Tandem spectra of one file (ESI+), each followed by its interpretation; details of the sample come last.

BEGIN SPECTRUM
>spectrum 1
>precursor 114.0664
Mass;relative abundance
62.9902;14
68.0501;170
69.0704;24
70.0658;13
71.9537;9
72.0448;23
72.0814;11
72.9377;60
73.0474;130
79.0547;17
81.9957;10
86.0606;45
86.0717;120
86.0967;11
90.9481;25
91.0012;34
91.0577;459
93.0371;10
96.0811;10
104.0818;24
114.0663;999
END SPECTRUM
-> Ion formula probably C4H8N3O+. Possibly formed in the source. Retention time: 5.7 min.

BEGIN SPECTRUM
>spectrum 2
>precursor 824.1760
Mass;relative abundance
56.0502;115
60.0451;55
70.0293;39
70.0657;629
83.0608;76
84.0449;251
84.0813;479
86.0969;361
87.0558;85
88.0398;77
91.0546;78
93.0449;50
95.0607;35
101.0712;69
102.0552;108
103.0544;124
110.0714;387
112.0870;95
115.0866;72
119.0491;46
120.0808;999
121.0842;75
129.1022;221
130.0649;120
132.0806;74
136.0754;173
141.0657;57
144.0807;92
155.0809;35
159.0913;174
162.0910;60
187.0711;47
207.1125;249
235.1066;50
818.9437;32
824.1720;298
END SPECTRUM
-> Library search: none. No formula scored well. By mass alone: 144.0807 C10H10N+, 141.0657 C6H9N2O2+, 136.0754 C8H10NO+, 132.0806 C9H10N+, 130.0649 C9H8N+, 129.1022 C6H13N2O+, 120.0808 C8H10N+, 115.0866 C5H11N2O+, 112.0870 C5H10N3+, 110.0714 C5H8N3+, 103.0544 C8H7+, 102.0552 C4H8NO2+, 101.0712 C4H9N2O+, 91.0546 C7H7+, 88.0398 C3H6NO2+, 87.0558 C3H7N2O+, 86.0969 C5H12N+, 84.0813 C5H10N+, 84.0449 C4H6NO+, 83.0608 C4H7N2+, 70.0657 C4H8N+. Retention time: 5.7 min.

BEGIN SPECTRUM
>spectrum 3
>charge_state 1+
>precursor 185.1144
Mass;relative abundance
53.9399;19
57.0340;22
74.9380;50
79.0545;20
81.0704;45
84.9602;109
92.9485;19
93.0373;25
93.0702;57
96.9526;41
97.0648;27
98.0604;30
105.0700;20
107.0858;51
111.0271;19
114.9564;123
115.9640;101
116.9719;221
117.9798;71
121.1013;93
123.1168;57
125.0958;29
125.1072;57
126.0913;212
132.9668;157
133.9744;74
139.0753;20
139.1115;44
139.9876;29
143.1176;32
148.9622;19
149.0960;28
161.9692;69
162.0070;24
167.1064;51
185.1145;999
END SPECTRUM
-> Likely inorganic or metal-containing ion. This scan alone may not settle the call. (p = 0.78). Retention time: 5.7 min.

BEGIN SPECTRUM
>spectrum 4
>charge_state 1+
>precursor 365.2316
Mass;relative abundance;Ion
61.0291;76;C2H5O2+
81.0703;57;C6H9+
93.0701;53;C7H9+
95.0859;54;C7H11+
97.0652;74;C6H9O+
105.0702;66;C8H9+
107.0858;47;C8H11+
109.0648;37;C7H9O+
119.0855;52;C9H11+
121.0648;302;C8H9O+
123.0805;65;C8H11O+
131.0852;33;C10H11+
133.1008;42;C10H13+
135.0802;35;C9H11O+
145.1008;64;C11H13+
147.1165;126;C11H15+
149.1320;57;C11H17+
157.1011;44;C12H13+
159.1163;44;C12H15+
161.1318;37;C12H17+
163.1116;38;C11H15O+
169.1008;38;C13H13+
171.1166;43;C13H15+
173.1323;54;C13H17+
180.1016;443;
185.1322;81;C14H17+
211.1474;30;
223.1468;31;
251.1795;42;C19H23+
269.1894;285;
293.1891;31;
305.1854;97;
311.1987;40;
329.2109;64;C21H29O3+ (loss of 2 H2O)
347.2220;37;C21H31O4+ (loss of H2O)
365.2313;999;precursor
END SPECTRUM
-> Ion C21H33O5+, likely [M+H]+ of C21H32O5; structure open. Likely class: Steroids and steroid derivatives. (p = 0.98). Retention time: 5.6 min.
Candidates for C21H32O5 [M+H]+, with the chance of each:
20alpha-Dihydrocortisol, CC12CCC(=O)C=C1CCC1C2C(O)CC2(C)C1CCC2(O)C(O)CO: 0.48
CC12C(=CC(=O)CC1O)CCC1C2CCC2(C)C1CCC2(O)C(O)CO: 0.07
other: 0.45

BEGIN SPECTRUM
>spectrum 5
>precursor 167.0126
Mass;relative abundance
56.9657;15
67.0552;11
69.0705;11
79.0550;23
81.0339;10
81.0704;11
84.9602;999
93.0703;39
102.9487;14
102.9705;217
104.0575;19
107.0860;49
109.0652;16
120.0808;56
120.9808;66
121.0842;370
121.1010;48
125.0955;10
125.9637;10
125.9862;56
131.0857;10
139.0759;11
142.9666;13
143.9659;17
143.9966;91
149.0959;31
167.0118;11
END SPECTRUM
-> Likely calcium adduct ion: CaC5H7N2O2+. This scan alone may not settle the call. (p = 0.74). Retention time: 5.7 min.

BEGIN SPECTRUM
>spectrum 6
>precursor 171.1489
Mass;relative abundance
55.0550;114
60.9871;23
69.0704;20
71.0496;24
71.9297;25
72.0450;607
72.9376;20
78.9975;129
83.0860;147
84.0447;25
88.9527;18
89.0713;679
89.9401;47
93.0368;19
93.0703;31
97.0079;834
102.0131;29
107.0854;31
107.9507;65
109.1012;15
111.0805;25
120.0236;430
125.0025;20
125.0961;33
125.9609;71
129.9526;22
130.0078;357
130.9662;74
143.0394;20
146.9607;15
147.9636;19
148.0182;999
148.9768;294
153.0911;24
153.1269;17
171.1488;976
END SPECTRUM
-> Ion C9H19N2O+, likely [M+H]+ of C9H18N2O; structure open. Much of the strong signal is not assigned to this ion. Retention time: 5.7 min.

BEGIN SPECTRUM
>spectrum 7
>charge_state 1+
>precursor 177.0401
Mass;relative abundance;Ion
55.9352;26;
56.0503;87;
57.0706;31;
58.9957;472;C2H3S+
61.0110;13;
65.0394;17;
67.0549;223;C5H7+
69.0705;60;C5H9+
73.0111;12;
79.0549;26;
81.0702;11;
85.0653;36;
88.0343;13;
92.9831;124;C2H5S2+ (loss of C5H8O)
93.0703;15;
95.0492;24;
96.0574;21;
97.0113;24;
97.0651;247;C6H9O+ (loss of CH4S2)
98.0729;15;
99.0263;14;
101.0422;999;C5H9S+ (loss of C2H4OS)
102.0552;181;
107.0488;13;
111.0265;176;C6H7S+ (loss of CH6OS)
112.0342;300;
113.0420;72;C6H9S+ (loss of CH4OS)
121.1016;15;
125.0024;23;
128.9507;35;
129.0368;626;C6H9OS+ (loss of CH4S)
135.9457;11;
135.9819;11;
146.9611;46;
159.0294;45;C7H11S2+ (loss of H2O)
177.0397;37;precursor
END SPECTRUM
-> Ion formula probably C7H13OS2+. (p = 0.53). Retention time: 5.7 min.

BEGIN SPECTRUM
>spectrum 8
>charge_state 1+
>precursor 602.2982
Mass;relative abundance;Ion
55.0549;12;
69.0340;20;
70.0656;12;
79.0548;12;
81.0338;17;
81.0704;51;C6H9+
84.0448;199;C4H6NO+
91.0545;17;
93.0700;17;
95.0856;31;
96.0447;89;C5H6NO+
97.0286;29;
98.0604;70;C5H8NO+
105.0699;27;
107.0856;28;
109.0286;33;
109.1016;16;
119.0857;13;
121.1012;14;
126.0549;384;C6H8NO2+
127.0390;18;
133.1011;109;C10H13+
138.0547;885;C7H8NO2+
144.0653;210;C6H10NO3+
145.1008;37;
147.1165;14;
159.1161;25;
168.0652;175;C8H10NO3+
173.1323;13;
186.0758;121;C8H12NO4+
204.0862;999;C8H14NO5+
222.0967;238;C8H16NO6+
283.2405;35;
299.1389;24;
300.1412;35;
602.2991;123;precursor
END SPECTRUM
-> Ion formula probably C29H48NO10S+. (p = 0.61). Retention time: 5.7 min.

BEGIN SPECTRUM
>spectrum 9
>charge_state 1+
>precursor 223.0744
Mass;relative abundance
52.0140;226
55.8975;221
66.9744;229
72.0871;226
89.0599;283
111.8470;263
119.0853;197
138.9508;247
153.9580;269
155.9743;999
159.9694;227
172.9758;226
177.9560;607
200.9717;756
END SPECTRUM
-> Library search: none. No formula scored well. By mass alone: 119.0853 C9H11+, 89.0599 C4H9O2+. Retention time: 5.7 min.

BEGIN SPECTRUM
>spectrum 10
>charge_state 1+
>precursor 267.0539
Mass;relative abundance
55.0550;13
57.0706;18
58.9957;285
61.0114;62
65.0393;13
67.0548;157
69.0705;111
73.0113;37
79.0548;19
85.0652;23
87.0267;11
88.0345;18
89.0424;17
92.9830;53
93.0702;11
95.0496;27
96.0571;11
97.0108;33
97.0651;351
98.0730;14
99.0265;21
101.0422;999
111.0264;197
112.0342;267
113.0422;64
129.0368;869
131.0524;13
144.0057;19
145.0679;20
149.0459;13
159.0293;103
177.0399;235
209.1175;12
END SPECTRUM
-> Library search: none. No formula scored well. By mass alone: 159.0293 C6H7O5+, 97.0651 C6H9O+, 69.0705 C5H9+, 67.0548 C5H7+. Retention time: 5.7 min.

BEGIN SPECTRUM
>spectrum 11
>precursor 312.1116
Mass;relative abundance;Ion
55.0550;33;
57.0342;24;
58.9957;270;C2H3S+
60.0815;135;C3H10N+
61.0113;45;C2H5S+
67.0549;212;C5H7+
69.0705;86;C5H9+
73.0113;52;C3H5S+
79.0548;36;
81.0704;62;C6H9+
85.0289;999;C4H5O2+
85.0653;23;
86.0321;164;
87.0327;82;
92.9833;44;
93.0704;53;C7H9+
95.0858;490;C7H11+
96.0574;26;
97.0651;366;C6H9O+
101.0422;840;C5H9S+
109.1015;42;C8H13+
111.0264;133;C6H7S+
112.0342;195;
113.0422;38;
123.1168;124;C9H15+
129.0367;788;C6H9OS+
144.1021;36;
145.0683;41;C7H13OS+
149.0452;24;
151.1118;58;C10H15O+
159.0298;124;C6H7O5+
177.0399;778;C6H9O6+
203.0560;61;C8H11O6+
253.1440;89;
267.0534;249;C9H15O7S+ (loss of C2H7N)
312.1124;39;precursor
END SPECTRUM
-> Ion formula probably C11H22NO7S+. (p = 0.63). Retention time: 5.7 min.

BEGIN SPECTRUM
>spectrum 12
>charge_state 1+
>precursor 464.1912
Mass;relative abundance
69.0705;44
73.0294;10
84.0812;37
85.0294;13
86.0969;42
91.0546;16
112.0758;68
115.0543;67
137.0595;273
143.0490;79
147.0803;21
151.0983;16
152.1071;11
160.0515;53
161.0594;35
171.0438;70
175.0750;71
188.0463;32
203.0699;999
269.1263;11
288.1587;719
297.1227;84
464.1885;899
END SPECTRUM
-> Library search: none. No formula scored well. By mass alone: 143.0490 C10H7O+, 115.0543 C9H7+, 112.0758 C6H10NO+. Retention time: 5.7 min.

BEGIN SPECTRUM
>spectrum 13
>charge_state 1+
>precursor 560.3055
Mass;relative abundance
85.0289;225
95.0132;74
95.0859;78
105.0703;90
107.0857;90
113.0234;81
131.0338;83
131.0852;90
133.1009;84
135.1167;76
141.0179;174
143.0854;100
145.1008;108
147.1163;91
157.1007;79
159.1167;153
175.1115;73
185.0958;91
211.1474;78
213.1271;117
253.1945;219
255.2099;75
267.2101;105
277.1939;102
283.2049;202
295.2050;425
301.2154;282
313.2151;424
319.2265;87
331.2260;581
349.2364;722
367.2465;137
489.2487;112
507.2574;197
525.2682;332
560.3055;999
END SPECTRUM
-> Ion C27H46NO11+, likely [M+NH4]+ of C27H42O11; structure open. Retention time: 5.7 min.

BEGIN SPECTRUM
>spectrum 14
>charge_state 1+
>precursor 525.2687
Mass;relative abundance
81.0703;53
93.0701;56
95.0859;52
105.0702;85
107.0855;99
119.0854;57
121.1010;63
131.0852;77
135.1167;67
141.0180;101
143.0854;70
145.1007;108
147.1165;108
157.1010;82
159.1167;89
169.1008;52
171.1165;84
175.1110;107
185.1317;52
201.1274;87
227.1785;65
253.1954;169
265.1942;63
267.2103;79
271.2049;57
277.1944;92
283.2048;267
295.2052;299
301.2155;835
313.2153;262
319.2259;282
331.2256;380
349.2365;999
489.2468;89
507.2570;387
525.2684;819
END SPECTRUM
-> Ion C27H41O10+, likely [M+H]+ of C27H40O10; structure open. Retention time: 5.7 min.

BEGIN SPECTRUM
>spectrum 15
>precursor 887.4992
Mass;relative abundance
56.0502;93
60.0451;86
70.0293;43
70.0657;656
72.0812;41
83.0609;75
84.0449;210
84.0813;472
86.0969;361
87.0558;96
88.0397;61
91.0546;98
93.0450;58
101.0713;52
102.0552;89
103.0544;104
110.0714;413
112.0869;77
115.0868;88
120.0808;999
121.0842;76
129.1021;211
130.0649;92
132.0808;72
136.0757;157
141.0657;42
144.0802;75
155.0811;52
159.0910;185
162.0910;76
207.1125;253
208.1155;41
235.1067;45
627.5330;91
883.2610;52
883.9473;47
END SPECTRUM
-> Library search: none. No formula scored well. By mass alone: 136.0757 C8H10NO+, 132.0808 C9H10N+, 130.0649 C9H8N+, 129.1021 C6H13N2O+, 120.0808 C8H10N+, 115.0868 C5H11N2O+, 112.0869 C5H10N3+, 110.0714 C5H8N3+, 103.0544 C8H7+, 102.0552 C4H8NO2+, 101.0713 C4H9N2O+, 93.0450 C5H5N2+, 91.0546 C7H7+, 88.0397 C3H6NO2+, 87.0558 C3H7N2O+, 86.0969 C5H12N+, 84.0813 C5H10N+, 84.0449 C4H6NO+, 83.0609 C4H7N2+, 70.0657 C4H8N+. Retention time: 5.7 min.

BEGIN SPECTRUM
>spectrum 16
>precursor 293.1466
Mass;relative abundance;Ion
56.0502;52;C3H6N+
60.0450;54;C2H6NO+
74.0607;115;C3H8NO+
83.0861;18;
86.0605;166;C4H8NO+
88.0396;97;C3H6NO2+
88.9908;11;
102.0552;59;C4H8NO2+
104.0706;21;
108.0812;79;C7H10N+
114.0549;158;C5H8NO2+
132.0111;23;
132.0653;778;C5H10NO3+
150.0910;24;
151.0477;43;C5H8N2NaO2+
152.0314;43;C5H7NNaO3+
160.0601;999;C6H10NO4+
168.1016;136;C9H14NO2+
169.0580;51;C5H10N2NaO3+
183.0487;28;
247.0109;12;
247.0932;16;
275.1269;16;
276.1190;28;
293.1461;889;precursor
END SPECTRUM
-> Ion C13H22N2NaO4+, likely [M+Na]+ of C13H22N2O4; structure open. This ion alone may not settle the call. (p = 0.87). Retention time: 5.6 min.

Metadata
Species: Homo sapiens
Study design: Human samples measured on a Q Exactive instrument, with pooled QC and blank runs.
Method: Q Exactive
Data set: data grenoble-08-06-2020-blabla
